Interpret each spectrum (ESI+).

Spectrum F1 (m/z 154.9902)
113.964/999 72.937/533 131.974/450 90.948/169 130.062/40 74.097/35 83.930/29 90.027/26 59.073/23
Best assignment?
Reads as inorganic or metal-containing ion. Observed at 8.8 min.

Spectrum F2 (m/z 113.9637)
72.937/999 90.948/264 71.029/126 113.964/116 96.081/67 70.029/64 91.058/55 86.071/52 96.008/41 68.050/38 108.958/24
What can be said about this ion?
Reads as iron adduct ion (FeC2H4NO+). Observed at 8.8 min.

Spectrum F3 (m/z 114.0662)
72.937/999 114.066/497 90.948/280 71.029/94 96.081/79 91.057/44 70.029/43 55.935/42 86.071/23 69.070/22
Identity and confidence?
Tentative composition C4H8N3O+. Much of the strong signal is not assigned to this ion. Observed at 8.8 min.

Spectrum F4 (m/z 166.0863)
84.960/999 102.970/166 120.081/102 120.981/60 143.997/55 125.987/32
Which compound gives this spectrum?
The ion is C9H12NO2+. Much of the strong signal is not assigned to this ion. Observed at 9.0 min.

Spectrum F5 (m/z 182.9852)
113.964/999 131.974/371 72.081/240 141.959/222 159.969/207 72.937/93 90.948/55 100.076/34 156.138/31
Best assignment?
Reads as iron adduct ion (FeC5H7N2O2+). Observed at 8.9 min.

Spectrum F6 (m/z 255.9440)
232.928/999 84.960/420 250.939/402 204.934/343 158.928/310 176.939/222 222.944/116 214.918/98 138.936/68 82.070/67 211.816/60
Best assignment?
Reads as inorganic or metal-containing ion. Observed at 9.1 min.

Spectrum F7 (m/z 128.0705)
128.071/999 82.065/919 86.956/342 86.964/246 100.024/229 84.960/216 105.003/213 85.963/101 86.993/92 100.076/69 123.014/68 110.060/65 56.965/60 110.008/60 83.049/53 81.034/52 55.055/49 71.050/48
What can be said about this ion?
The ion is C6H10NO2+. Observed at 8.9 min.

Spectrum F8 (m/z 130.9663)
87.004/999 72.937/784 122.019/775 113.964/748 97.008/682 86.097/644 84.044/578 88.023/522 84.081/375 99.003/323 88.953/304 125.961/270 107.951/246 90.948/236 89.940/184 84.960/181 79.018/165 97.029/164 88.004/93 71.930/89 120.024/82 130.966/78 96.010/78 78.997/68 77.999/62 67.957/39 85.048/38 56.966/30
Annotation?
Reads as iron adduct ion (FeC2H5NO2+). Observed at 8.9 min.

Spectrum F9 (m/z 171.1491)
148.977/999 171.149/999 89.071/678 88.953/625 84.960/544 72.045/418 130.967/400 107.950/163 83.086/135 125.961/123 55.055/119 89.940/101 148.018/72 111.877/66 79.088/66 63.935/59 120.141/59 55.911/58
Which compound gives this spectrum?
Tentative composition C9H19N2O+. A better scan would help confirm this. Much of the strong signal is not assigned to this ion. Observed at 9.0 min.

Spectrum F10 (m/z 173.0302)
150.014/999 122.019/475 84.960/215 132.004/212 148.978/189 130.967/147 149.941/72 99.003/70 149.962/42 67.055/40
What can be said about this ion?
Reads as inorganic or metal-containing ion. A better scan would help confirm this. Observed at 8.9 min.

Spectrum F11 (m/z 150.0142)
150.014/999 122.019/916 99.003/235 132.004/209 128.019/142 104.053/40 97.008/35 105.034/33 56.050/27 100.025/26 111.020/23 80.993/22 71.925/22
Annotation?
Losses from the precursor: H2O to 132.004, CO to 122.019. No formula scored well. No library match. Observed at 8.8 min.

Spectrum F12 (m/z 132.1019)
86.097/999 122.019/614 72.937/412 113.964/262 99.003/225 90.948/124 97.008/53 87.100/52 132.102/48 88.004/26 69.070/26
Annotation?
Likely formula C6H13NO2 ([M+H]+, ion C6H14NO2+). Much of the strong signal is not assigned to this ion. Observed at 9.1 min.

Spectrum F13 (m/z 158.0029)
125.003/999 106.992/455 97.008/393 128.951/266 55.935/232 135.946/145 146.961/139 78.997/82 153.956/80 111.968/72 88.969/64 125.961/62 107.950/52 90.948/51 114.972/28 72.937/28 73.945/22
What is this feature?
Reads as inorganic or metal-containing ion. A better scan would help confirm this. Observed at 9.1 min.

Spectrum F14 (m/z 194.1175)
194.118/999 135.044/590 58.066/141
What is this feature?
[M]+ of C11H16NO2; best candidate, uncertain: (4-carboxyphenyl)methyl-trimethylazanium, C[N+](C)(C)Cc1ccc(C(=O)O)cc1. Observed at 8.9 min.
Peaks: 58.066: C3H8N+ | 135.044: C8H7O2+ | 194.118: precursor
Structure candidates for C11H16NO2 [M]+, most likely first: 0.58 (4-carboxyphenyl)methyl-trimethylazanium, C[N+](C)(C)Cc1ccc(C(=O)O)cc1 | 0.06 (3-carboxyphenyl)methyl-trimethylazanium, C[N+](C)(C)Cc1cccc(C(=O)O)c1 | 0.36 not listed

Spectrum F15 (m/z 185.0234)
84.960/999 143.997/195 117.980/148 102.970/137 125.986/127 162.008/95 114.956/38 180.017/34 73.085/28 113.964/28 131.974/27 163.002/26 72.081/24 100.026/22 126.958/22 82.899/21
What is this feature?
Reads as calcium adduct ion (CaC5H9N2O3+). Observed at 9.0 min.

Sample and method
Run details: a blank or control run
